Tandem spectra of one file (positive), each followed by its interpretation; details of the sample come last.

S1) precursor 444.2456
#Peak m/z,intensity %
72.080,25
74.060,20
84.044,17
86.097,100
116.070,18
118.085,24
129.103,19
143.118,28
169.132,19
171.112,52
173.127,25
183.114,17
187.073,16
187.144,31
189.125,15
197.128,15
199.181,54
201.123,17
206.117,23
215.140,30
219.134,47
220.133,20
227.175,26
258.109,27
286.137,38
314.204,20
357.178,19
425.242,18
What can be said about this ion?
Small ions: 116.070 C5H10NO2+, 86.097 C5H12N+, 84.044 C4H6NO+, 74.060 C3H8NO+, 72.080 C4H10N+. Often a marker: 86.097 (leucine or isoleucine immonium), 84.044 (glutamate or glutamine fragment); isomers are possible. No confident formula. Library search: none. Observed at 3.7 min.

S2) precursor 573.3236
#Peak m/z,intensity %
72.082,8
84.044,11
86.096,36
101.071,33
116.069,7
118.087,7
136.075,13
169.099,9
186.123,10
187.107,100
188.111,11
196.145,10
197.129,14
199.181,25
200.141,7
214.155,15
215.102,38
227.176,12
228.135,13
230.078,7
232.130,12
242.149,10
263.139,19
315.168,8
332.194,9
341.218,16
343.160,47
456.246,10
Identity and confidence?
C25H45N6O9+; most likely C25H44N6O9 as [M+H]+. No structure assigned. Class: Carboxylic acids and derivatives. Confidence 0.89. Observed at 3.7 min.
Ranked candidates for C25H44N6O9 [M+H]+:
  0.07 CC(C)CC(NC(=O)C(CCC(N)=O)NC(=O)C(NC(=O)C(N)CC(=O)O)C(C)C)C(=O)NC(C(=O)O)C(C)C (in silico)
  0.04 CCC(C)C(NC(=O)C(CCC(N)=O)NC(=O)C(NC(=O)C(N)CC(=O)O)C(C)C)C(=O)NC(C(=O)O)C(C)C (in silico)
  0.89 not listed

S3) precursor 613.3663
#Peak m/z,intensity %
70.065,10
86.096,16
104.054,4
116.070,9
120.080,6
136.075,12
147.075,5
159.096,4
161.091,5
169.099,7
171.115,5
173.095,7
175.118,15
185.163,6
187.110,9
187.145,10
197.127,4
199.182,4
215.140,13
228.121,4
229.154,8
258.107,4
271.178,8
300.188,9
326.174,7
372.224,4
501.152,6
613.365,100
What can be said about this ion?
C27H49N8O8+; most likely C27H48N8O8 as [M+H]+. No structure assigned. This scan alone may not settle the call. Confidence 0.85. Observed at 3.7 min.

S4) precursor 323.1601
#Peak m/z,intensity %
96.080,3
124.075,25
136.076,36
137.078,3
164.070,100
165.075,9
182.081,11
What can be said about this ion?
Main product ions: 164.070 C9H10NO2+, 136.076 C8H10NO+. Ion formula probably C16H23N2O5+. Confidence 0.51. Observed at 3.7 min.

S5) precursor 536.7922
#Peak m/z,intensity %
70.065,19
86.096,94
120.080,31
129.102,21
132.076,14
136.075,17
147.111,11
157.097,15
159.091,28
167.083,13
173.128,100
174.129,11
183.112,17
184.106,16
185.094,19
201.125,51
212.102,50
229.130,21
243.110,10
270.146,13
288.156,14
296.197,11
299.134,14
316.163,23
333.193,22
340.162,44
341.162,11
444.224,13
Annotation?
Small ions: 157.097 C7H13N2O2+, 120.080 C8H10N+, 86.096 C5H12N+, 70.065 C4H8N+. Often a marker: 120.080 (phenylalanine immonium), 86.096 (leucine or isoleucine immonium), 70.065 (proline immonium); isomers are possible. No confident formula. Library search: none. Observed at 3.7 min.

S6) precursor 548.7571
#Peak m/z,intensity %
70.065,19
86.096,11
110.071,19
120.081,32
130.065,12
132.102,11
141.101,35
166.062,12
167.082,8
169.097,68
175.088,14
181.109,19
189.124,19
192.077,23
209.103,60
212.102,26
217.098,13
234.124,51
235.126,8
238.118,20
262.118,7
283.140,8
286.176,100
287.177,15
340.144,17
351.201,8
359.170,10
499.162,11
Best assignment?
Small ions: 169.097 C8H13N2O2+, 130.065 C9H8N+, 120.081 C8H10N+, 110.071 C5H8N3+, 70.065 C4H8N+. Often a marker: 120.081 (phenylalanine immonium), 110.071 (histidine immonium), 70.065 (proline immonium); isomers are possible. No confident formula. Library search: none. Observed at 3.7 min.

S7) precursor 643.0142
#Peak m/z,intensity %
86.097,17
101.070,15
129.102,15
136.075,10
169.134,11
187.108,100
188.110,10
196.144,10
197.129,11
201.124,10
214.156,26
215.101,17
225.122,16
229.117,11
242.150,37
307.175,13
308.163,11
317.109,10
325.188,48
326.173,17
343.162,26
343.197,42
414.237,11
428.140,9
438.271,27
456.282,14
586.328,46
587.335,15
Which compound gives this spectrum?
Small ions: 86.097 C5H12N+. Often a marker: 86.097 (leucine or isoleucine immonium); isomers are possible. No confident formula. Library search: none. Observed at 3.8 min.

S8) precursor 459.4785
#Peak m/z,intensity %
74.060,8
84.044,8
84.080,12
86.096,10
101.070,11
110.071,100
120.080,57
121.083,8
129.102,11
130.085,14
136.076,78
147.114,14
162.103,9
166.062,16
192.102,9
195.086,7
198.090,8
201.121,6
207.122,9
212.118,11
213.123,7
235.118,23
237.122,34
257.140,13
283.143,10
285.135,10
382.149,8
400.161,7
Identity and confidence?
Small ions: 136.076 C8H10NO+, 120.080 C8H10N+, 110.071 C5H8N3+, 86.096 C5H12N+, 84.080 C5H10N+. Often a marker: 136.076 (tyrosine immonium), 120.080 (phenylalanine immonium), 110.071 (histidine immonium); isomers are possible. No confident formula. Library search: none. Observed at 3.8 min.

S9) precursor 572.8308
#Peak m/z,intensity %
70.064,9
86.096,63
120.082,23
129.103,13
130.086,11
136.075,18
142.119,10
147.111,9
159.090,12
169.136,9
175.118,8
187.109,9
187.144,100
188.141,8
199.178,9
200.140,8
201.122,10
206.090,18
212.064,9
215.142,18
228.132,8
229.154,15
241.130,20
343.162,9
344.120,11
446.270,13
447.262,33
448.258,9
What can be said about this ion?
Small ions: 129.103 C6H13N2O+, 120.082 C8H10N+, 86.096 C5H12N+. Often a marker: 120.082 (phenylalanine immonium), 86.096 (leucine or isoleucine immonium); isomers are possible. No confident formula. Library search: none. Observed at 3.8 min.

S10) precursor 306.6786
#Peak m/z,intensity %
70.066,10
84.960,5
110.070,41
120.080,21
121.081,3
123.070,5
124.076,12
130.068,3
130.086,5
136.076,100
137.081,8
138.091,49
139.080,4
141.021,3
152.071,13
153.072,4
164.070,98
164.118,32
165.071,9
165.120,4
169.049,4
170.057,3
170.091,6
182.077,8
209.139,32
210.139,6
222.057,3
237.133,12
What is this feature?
No confident formula. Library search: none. Observed at 3.8 min.

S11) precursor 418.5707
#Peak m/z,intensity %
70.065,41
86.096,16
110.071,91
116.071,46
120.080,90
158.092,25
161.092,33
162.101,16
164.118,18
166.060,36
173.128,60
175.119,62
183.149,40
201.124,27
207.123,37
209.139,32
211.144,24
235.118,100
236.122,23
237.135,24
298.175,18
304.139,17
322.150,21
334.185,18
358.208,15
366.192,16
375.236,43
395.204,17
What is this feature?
Small ions: 161.092 C6H13N2O3+, 120.080 C8H10N+, 116.071 C5H10NO2+, 110.071 C5H8N3+, 70.065 C4H8N+. Often a marker: 120.080 (phenylalanine immonium), 110.071 (histidine immonium), 70.065 (proline immonium); isomers are possible. No confident formula. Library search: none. Observed at 3.9 min.

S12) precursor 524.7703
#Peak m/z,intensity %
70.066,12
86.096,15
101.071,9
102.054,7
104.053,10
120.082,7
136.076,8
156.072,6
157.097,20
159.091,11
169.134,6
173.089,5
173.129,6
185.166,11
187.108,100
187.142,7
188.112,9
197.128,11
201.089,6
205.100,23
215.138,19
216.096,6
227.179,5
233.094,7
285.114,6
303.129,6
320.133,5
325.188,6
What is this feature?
Small ions: 173.129 C8H17N2O2+, 159.091 C10H11N2+, 136.076 C8H10NO+, 101.071 C4H9N2O+, 86.096 C5H12N+. Often a marker: 86.096 (leucine or isoleucine immonium); isomers are possible. No confident formula. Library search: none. Observed at 3.9 min.

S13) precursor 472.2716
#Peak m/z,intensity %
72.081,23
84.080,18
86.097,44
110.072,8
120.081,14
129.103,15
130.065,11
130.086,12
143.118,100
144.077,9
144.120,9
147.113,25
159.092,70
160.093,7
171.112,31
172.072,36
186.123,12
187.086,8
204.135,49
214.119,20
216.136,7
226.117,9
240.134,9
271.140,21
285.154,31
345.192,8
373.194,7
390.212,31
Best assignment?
Small ions: 172.072 C6H10N3O3+, 159.092 C10H11N2+, 147.113 C6H15N2O2+, 86.097 C5H12N+, 72.081 C4H10N+. Often a marker: 159.092 (tryptophan immonium), 86.097 (leucine or isoleucine immonium); isomers are possible. No confident formula. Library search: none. Observed at 3.9 min.

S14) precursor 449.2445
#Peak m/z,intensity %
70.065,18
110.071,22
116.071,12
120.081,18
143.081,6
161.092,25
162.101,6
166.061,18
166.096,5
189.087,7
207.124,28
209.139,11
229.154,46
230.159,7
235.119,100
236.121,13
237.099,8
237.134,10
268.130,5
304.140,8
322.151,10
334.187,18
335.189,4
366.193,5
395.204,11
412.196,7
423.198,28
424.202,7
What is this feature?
Reads as magnesium adduct ion (MgC17H37N4O8+). Confidence 0.81. Observed at 4.0 min.

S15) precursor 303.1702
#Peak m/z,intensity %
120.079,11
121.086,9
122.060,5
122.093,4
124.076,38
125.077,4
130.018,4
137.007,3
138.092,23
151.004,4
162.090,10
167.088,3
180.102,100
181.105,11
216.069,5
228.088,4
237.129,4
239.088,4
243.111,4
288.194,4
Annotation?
Ion formula probably C17H23N2O3+. May be an in-source fragment. Confidence 0.76. Observed at 4.0 min.

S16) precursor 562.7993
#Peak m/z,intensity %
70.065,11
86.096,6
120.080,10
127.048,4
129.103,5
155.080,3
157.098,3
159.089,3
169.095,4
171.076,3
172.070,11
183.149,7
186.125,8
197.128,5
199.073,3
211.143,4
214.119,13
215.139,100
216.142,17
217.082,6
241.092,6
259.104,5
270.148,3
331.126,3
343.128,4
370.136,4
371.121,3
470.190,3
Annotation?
Small ions: 129.103 C6H13N2O+, 70.065 C4H8N+. No confident formula. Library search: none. Observed at 4.1 min.

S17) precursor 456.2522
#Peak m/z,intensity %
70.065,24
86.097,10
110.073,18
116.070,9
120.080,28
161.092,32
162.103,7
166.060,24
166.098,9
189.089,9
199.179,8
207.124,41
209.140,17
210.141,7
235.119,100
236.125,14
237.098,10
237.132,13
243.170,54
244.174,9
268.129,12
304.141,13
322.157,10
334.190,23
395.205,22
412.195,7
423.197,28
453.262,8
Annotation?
Small ions: 161.092 C6H13N2O3+, 120.080 C8H10N+, 116.070 C5H10NO2+, 86.097 C5H12N+, 70.065 C4H8N+. Often a marker: 120.080 (phenylalanine immonium), 70.065 (proline immonium); isomers are possible. No confident formula. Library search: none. Observed at 4.2 min.

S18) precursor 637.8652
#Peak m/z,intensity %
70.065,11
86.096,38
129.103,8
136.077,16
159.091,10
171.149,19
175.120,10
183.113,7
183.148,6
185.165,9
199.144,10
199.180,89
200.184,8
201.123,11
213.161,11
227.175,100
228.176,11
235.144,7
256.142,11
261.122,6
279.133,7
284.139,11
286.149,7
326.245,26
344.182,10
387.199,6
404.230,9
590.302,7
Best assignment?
Small ions: 159.091 C10H11N2+, 129.103 C6H13N2O+, 86.096 C5H12N+, 70.065 C4H8N+. Often a marker: 86.096 (leucine or isoleucine immonium); isomers are possible. No confident formula. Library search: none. Observed at 4.2 min.

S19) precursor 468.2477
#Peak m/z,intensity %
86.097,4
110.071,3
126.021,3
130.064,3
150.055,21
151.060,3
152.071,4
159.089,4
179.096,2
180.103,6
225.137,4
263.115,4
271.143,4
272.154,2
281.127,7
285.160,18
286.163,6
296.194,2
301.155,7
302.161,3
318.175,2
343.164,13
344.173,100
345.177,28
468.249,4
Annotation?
Ion formula probably C26H34N3O5+. This scan alone may not settle the call. Confidence 0.59. Observed at 4.3 min.

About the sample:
Organism: Acinonyx jubatus
Instrument: maXis
Time: DAY 5
Treatment: diet change to new meat diet
Method: C18 positive ESI maXis
Material: feces
Health: healthy
Title: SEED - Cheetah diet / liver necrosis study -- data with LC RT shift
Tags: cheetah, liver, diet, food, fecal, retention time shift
